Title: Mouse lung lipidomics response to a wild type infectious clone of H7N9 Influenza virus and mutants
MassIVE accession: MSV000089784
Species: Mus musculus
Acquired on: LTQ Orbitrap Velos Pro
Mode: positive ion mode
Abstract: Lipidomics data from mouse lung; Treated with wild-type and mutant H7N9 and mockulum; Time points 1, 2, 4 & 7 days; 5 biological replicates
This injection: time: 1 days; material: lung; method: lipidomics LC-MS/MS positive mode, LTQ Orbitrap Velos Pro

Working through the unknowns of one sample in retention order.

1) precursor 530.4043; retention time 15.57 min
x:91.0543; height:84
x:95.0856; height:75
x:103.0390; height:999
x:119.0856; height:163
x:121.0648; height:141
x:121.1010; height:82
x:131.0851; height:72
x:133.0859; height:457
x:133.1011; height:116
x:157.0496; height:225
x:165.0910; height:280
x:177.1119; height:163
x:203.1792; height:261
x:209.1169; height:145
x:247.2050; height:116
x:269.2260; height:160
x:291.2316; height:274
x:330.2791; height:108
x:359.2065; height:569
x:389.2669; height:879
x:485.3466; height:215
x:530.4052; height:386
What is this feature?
Likely formula C29H52O7 ([M+NH4]+, ion C29H56NO7+).
Structure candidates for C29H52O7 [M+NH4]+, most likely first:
  0.07 CCCCCCCCCc1ccc(OCCOCCOCCOCCOCCOCCOCC)cc1
  0.03 CCCCCCCCCCCc1ccc(OCCOCCOCCOCCOCCOCCO)cc1 (in silico)
  0.03 CC(C)OCCOCCOCCOCCOCCOCCOc1ccc(C(C)(C)CC(C)(C)C)cc1 (in silico)
  0.87 none of these
Annotated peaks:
  91.0543: C7H7+
  95.0856: C7H11+
  103.0390: C4H7O3+
  119.0856: C9H11+
  121.0648: C8H9O+
  121.1010: C9H13+
  131.0851: C10H11+
  133.1011: C10H13+
  157.0496: C7H9O4+
  165.0910: C10H13O2+
  203.1792: C15H23+
  209.1169: C12H17O3+
  247.2050: C17H27O+
  269.2260: C20H29+
  291.2316: C19H31O2+
  359.2065: C18H31O7+
  485.3466: C27H49O7+ (loss of C2H7N)
  530.4052: C29H56NO7+ (precursor)

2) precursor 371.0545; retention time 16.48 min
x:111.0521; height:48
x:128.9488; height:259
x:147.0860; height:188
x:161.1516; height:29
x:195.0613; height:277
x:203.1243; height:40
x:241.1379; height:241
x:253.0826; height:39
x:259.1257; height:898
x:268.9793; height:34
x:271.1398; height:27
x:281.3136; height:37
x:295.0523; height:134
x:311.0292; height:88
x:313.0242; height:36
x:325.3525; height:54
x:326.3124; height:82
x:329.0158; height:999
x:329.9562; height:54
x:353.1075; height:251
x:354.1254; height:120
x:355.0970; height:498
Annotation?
Reads as metal adduct ion. This scan alone may not settle the call.

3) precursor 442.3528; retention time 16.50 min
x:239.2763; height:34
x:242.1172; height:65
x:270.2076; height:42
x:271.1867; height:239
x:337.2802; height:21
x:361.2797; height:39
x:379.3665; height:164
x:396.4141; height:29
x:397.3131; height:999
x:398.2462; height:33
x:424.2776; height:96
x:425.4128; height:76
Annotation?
Best ion formula, uncertain: C25H48NO5+. This scan alone may not settle the call. Much of the strong signal is not assigned to this ion.

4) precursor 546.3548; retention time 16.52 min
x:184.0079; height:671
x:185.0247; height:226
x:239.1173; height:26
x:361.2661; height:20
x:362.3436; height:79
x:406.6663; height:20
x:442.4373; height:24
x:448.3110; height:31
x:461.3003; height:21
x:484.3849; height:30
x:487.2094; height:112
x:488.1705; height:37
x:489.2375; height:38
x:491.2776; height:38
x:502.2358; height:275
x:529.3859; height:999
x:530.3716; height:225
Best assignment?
The ion is C28H53NO7P+. This scan alone may not settle the call. Much of the strong signal is not assigned to this ion.

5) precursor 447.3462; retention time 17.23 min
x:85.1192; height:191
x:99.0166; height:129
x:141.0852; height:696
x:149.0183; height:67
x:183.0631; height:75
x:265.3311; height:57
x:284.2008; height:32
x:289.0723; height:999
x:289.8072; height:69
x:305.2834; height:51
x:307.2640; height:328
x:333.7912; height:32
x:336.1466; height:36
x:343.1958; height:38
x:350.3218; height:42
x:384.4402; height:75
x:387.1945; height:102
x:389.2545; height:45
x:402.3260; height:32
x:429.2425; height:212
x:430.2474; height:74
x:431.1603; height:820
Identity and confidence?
Best ion formula, uncertain: C28H47O4+. Much of the strong signal is not assigned to this ion.

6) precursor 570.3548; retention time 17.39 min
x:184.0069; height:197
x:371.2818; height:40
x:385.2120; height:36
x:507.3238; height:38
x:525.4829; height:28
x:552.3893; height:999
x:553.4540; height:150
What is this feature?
The ion is C30H53NO7P+. This scan alone may not settle the call. Much of the strong signal is not assigned to this ion.

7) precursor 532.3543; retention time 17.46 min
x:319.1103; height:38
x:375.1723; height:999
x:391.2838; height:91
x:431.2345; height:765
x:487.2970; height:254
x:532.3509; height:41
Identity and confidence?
Formula candidates: C31H51NO4P+ (100% of fragment height). The first would be C31H50NO4P as [M+H]+. Under C31H51NO4P+: main product ions: 487.2970 C29H44O4P+, 431.2345 C25H36O4P+, 375.1723 C21H28O4P+. Neutral losses: C2H7N to 487.2970.

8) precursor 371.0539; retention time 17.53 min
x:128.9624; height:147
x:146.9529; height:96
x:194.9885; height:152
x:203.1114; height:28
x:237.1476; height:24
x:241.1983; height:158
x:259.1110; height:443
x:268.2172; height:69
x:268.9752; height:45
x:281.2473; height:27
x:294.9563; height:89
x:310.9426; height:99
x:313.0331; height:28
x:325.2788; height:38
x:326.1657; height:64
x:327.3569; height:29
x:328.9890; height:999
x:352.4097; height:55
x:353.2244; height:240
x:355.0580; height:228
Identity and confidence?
Reads as metal adduct ion. This scan alone may not settle the call.

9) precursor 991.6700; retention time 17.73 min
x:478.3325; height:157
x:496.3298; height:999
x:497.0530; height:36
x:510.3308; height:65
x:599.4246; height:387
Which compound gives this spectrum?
The ion is C48H101N2O14P2+. This scan alone may not settle the call.
Annotated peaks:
  478.3325: C31H44NO3+

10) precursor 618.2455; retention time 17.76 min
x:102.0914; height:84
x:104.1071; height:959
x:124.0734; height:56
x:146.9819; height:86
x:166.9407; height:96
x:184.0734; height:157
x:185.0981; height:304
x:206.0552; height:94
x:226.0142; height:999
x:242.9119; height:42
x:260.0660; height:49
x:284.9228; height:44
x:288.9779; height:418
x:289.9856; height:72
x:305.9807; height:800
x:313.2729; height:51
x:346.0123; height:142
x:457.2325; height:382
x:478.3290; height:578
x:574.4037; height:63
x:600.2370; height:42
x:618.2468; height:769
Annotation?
Small ions: 104.1071 C5H14NO+, 102.0914 C5H12NO+.

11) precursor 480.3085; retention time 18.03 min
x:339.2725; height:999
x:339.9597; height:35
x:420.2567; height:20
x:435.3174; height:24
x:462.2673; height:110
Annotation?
Best ion formula, uncertain: C23H47NO7P+. This scan alone may not settle the call.

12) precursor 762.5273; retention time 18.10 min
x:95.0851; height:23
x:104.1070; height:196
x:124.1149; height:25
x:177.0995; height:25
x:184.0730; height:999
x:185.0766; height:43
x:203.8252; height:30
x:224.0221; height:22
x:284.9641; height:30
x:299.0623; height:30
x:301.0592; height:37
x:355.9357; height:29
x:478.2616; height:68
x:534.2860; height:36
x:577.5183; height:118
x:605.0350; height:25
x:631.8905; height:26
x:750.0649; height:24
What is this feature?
Likely formula C40H76NO10P ([M+H]+, ion C40H77NO10P+). Class: Glycerophospholipids.
Annotated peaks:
  104.1070: C5H14NO+
  184.0730: C5H15NO4P+
  577.5183: C37H69O4+

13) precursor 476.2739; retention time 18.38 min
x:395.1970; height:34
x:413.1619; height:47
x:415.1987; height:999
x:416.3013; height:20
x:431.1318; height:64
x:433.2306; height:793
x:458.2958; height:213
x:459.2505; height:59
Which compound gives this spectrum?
The ion is C21H44NNaO7P+. This scan alone may not settle the call. Much of the strong signal is not assigned to this ion.

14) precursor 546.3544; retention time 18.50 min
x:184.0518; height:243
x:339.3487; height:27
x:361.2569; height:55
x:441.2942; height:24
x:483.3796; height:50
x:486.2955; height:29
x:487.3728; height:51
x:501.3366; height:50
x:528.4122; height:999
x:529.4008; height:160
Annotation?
The ion is C28H53NO7P+. This scan alone may not settle the call. Much of the strong signal is not assigned to this ion.

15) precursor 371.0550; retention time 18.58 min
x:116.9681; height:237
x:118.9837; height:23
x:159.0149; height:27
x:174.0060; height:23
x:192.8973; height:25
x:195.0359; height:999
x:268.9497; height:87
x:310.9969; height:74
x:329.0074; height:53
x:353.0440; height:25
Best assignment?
Reads as metal adduct ion.

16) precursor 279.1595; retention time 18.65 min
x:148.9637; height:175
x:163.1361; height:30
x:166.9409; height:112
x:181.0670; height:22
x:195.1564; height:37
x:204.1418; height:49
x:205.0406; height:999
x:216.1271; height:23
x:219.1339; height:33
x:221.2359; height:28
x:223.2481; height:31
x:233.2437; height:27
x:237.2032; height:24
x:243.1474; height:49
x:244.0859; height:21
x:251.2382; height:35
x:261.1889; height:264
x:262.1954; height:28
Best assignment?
Best ion formula, uncertain: C16H23O4+. This scan alone may not settle the call. Much of the strong signal is not assigned to this ion.

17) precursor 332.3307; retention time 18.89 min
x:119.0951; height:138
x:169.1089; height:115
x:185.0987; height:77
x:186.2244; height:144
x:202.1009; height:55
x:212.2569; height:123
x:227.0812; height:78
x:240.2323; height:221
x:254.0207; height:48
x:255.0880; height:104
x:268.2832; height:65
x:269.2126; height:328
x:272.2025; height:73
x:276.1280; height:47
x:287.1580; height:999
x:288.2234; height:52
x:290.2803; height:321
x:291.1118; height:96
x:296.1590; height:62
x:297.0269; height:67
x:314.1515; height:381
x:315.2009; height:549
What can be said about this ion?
Best ion formula, uncertain: C23H42N+. Much of the strong signal is not assigned to this ion.

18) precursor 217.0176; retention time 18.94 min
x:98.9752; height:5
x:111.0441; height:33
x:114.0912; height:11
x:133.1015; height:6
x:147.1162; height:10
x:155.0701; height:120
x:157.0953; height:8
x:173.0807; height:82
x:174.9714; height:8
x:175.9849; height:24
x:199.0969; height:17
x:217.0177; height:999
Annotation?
Small ions: 111.0441 C6H7O2+.

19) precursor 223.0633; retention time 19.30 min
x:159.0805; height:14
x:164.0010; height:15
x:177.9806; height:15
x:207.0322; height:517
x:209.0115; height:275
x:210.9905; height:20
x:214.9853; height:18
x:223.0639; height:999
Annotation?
Reads as siloxane background ion. This scan alone may not settle the call.

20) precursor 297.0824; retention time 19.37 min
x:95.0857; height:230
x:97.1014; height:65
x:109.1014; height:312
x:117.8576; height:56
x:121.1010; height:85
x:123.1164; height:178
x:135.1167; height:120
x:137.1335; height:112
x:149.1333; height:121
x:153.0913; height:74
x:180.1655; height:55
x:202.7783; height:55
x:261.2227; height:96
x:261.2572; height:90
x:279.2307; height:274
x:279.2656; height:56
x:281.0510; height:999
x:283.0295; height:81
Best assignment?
Reads as siloxane background ion.

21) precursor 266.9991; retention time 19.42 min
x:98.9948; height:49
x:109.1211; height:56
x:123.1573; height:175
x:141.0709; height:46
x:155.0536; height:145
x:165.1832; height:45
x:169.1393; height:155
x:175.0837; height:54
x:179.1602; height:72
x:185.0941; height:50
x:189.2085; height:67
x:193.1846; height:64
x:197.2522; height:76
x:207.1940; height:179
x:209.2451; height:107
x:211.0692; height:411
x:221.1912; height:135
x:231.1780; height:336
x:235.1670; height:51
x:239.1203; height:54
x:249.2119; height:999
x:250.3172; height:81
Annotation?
Reads as inorganic or metal-containing ion. This scan alone may not settle the call.

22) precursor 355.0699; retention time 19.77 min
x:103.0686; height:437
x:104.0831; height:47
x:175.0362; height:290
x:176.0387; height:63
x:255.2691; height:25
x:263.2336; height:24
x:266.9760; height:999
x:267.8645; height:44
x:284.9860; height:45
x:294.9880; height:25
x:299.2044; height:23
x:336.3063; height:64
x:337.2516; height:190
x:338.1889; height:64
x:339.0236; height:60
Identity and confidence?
Reads as siloxane background ion. This scan alone may not settle the call.
